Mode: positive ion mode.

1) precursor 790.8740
790.8731 100 <C54H112NO+ precursor> / 773.8677 2 / 772.8633 3 <C54H110N+ (loss of H2O)> / 562.6284 1 <C39H80N+> / 538.5916 1 <C36H76NO+> / 535.6003 4 / 534.5976 12 <C37H76N+> / 520.5808 1 <C36H74N+> / 506.5662 1 <C35H72N+> / 296.3313 1 <C20H42N+>
Annotation: Likely formula C54H111NO ([M+H]+, ion C54H112NO+). Retention 72.7 min.
Chance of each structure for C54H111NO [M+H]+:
  N,N-dioctadecyloctadecan-1-amine oxide, CCCCCCCCCCCCCCCCCC[N+]([O-])(CCCCCCCCCCCCCCCCCC)CCCCCCCCCCCCCCCCCC: 0.48
  other: 0.52

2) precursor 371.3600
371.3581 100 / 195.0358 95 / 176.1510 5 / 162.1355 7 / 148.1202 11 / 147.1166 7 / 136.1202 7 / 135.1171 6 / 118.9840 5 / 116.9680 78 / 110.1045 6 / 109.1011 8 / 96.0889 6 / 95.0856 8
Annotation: Small ions: 147.1166 C11H15+, 135.1171 C10H15+, 109.1011 C8H13+, 95.0856 C7H11+. Retention 72.8 min.

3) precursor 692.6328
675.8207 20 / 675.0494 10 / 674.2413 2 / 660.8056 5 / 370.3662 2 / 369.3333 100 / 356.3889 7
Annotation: Tentative composition C47H82NO2+. This scan alone may not settle the call. Some main peaks are unassigned, so the spectrum may be mixed. Retention 72.9 min.

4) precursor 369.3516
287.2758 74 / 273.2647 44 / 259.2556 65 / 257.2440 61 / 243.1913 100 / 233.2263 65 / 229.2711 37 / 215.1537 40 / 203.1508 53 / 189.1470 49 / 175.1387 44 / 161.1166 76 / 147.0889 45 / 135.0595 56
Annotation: Composition C27H45+; not identified further. This scan alone may not settle the call. Some main peaks are unassigned, so the spectrum may be mixed. Retention 72.9 min.

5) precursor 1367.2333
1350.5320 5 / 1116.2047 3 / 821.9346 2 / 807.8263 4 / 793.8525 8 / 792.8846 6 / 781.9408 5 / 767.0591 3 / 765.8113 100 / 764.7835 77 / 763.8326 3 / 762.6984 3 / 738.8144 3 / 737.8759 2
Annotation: Tentative composition C94H160NO4+. This ion alone may not settle the call. Some main peaks are unassigned, so the spectrum may be mixed. Retention 73.0 min.

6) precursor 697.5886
679.6699 3 / 580.7291 7 / 369.3421 2 / 329.8859 6 / 329.2436 100 <C20H34NaO2+>
Annotation: A weak lead: CE 20:3, C47H78O2, [M+Na]+. This scan alone may not settle the call. Retention 73.0 min.

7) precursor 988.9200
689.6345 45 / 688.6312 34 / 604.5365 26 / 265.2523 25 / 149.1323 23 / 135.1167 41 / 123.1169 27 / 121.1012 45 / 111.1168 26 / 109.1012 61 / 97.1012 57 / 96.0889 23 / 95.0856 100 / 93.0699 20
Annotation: Tentative composition C63H120NO6+. The selected precursor is its M+2 isotope peak. Retention 73.3 min.

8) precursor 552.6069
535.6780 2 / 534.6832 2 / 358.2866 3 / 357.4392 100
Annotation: Tentative composition C37H78NO+. Some main peaks are unassigned, so the spectrum may be mixed. Retention 73.4 min.

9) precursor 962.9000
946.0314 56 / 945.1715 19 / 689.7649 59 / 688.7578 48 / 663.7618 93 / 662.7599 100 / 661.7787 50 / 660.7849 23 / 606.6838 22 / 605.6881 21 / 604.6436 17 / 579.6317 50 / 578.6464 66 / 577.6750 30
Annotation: Tentative composition C61H118NO6+. The selected precursor is its M+2 isotope peak. Retention 73.4 min.

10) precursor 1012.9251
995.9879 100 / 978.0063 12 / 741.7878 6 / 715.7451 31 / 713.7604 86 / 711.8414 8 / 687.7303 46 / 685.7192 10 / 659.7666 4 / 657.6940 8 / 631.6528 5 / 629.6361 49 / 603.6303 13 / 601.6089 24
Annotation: Tentative composition C65H122NO6+. Retention 73.4 min.

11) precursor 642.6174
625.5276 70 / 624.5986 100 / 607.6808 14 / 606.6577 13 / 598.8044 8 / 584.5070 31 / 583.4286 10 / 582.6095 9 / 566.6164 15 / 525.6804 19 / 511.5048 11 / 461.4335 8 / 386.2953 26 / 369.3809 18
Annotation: Tentative composition C43H80NO2+. This scan alone may not settle the call. Retention 73.6 min.

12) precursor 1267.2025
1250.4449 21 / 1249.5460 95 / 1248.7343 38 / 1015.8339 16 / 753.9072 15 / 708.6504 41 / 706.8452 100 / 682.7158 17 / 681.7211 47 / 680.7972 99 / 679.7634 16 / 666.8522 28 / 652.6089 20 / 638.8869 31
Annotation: Tentative composition C86H156NO4+. This ion alone may not settle the call. Retention 73.6 min.

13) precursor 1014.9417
998.0018 32 / 716.7213 2 / 715.7902 100 / 713.7875 5 <C51H101+> / 687.7615 21 / 659.7343 5 / 631.6725 22 <C44H87O+> / 605.6576 2 / 603.6543 51
Annotation: Tentative composition C65H124NO6+. Retention 73.8 min.

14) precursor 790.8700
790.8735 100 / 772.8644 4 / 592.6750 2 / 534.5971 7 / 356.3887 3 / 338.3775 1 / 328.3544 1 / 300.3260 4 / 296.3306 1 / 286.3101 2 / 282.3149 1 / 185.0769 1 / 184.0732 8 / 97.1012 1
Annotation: Precursor loses H2O to 772.8644. Small ions: 97.1012 C7H13+. Retention 73.8 min.

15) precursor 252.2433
195.1989 9 / 180.7935 7 / 180.1750 100 <C12H22N+ (loss of C3H8N2)> / 155.1957 6 / 153.1612 28 / 140.1370 20 / 138.1315 28 / 113.1087 4
Annotation: Likely formula C15H29N3 ([M+H]+, ion C15H30N3+). This scan alone may not settle the call. Retention 74.1 min.

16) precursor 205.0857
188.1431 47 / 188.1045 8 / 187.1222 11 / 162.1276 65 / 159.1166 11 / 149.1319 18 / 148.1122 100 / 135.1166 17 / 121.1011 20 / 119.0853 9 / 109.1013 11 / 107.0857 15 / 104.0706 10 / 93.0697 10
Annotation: Tentative composition C12H13O3+. This spectrum alone may not be enough to confirm it. Retention 74.1 min.

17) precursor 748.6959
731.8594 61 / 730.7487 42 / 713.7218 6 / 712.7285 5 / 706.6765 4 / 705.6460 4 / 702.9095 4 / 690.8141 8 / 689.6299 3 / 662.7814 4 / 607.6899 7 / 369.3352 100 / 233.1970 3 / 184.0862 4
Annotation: Tentative composition C51H90NO2+. Retention 74.4 min.

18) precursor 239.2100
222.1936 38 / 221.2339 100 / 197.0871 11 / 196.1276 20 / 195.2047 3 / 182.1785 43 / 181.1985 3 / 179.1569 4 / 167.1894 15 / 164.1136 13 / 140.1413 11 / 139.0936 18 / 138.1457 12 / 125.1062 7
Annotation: Composition C14H27N2O+; not identified further. This scan alone may not settle the call. Some main peaks are unassigned, so the spectrum may be mixed. Retention 74.7 min.

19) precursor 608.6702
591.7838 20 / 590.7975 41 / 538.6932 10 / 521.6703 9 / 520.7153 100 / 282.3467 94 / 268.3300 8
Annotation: Composition C41H86NO+; not identified further. This scan alone may not settle the call. Retention 74.8 min.

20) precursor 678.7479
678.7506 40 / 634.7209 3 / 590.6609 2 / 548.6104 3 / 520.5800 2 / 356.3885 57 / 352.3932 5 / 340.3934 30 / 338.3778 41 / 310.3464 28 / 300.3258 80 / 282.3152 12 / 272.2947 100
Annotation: Ranked ion formulas (unconfirmed): C46H96NO+ (score 0.43, explains 96%). Retention 75.0 min.

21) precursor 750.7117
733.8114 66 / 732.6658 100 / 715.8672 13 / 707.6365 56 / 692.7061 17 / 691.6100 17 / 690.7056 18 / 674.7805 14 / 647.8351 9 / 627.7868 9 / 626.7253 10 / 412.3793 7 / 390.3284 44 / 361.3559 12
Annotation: Tentative composition C51H92NO2+. Retention 75.1 min.

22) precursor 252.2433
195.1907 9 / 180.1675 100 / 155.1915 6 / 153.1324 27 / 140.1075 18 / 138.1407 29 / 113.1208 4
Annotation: Composition C15H30N3+; not identified further. This scan alone may not settle the call. Some main peaks are unassigned, so the spectrum may be mixed. Retention 75.1 min.

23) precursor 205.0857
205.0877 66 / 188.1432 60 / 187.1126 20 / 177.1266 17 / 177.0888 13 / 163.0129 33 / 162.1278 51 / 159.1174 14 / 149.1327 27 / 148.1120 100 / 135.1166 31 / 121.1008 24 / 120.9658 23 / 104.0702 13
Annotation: Tentative composition C12H13O3+. This spectrum alone may not be enough to confirm it. Retention 75.2 min.

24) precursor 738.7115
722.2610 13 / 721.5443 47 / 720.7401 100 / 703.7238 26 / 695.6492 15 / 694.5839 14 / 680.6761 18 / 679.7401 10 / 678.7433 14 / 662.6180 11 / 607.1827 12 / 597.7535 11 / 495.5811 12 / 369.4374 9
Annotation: Tentative composition C50H92NO2+. Retention 75.5 min.

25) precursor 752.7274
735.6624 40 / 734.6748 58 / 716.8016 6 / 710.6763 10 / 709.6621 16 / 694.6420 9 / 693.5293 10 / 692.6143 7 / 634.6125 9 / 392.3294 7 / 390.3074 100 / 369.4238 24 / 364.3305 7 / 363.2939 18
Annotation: Tentative composition C51H94NO2+. Some main peaks are unassigned, so the spectrum may be mixed. Retention 75.9 min.

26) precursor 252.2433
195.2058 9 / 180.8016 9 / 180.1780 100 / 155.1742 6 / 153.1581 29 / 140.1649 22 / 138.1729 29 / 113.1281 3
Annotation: Composition C15H30N3+; not identified further. This scan alone may not settle the call. Some main peaks are unassigned, so the spectrum may be mixed. Retention 76.2 min.

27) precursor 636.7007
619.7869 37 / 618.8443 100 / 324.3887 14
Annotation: Tentative composition C43H90NO+. Retention 76.2 min.

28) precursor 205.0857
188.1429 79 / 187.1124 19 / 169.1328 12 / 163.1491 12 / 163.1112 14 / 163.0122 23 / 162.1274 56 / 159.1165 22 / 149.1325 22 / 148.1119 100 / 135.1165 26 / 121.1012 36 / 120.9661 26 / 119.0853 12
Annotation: Tentative composition C12H13O3+. This spectrum alone may not be enough to confirm it. Retention 76.3 min.

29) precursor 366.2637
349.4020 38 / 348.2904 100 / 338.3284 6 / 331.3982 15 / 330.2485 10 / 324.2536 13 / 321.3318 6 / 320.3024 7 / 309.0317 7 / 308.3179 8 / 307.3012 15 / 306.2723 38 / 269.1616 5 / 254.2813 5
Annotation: Tentative composition C21H36NO4+. This scan alone may not settle the call. Some main peaks are unassigned, so the spectrum may be mixed. Retention 76.6 min.

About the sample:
Species: Homo sapiens
Acquired on: LTQ Orbitrap Velos
Preparation in this study: MPLEx chloroform/methanol extraction; lipid (organic) phase analysed by LC-MS/MS on LTQ Orbitrap Velos, positive mode, HSS T3 column.
Material: primary human airway epithelial cells
Extract: MPLEx chloroform/methanol, organic phase
Treatment: mock infection
Method: lipidomics, positive mode, LTQ Orbitrap Velos, HSS T3 column
Time: 36 h
Study: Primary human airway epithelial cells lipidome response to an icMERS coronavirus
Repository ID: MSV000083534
